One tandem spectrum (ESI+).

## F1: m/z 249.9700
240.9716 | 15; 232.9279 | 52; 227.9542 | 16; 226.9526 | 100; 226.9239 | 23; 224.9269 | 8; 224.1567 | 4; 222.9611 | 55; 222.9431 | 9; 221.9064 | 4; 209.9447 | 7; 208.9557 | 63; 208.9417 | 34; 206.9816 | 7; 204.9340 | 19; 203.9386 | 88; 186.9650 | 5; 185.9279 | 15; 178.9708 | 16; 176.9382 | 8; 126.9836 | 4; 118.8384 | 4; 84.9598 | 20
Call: Likely inorganic or metal-containing ion. RT = 14.6 min

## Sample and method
Instrument: Q Exactive
Run type: blank
Method: positive mode
Study: Marine DOM Hawaii K-Bay Survey
MassIVE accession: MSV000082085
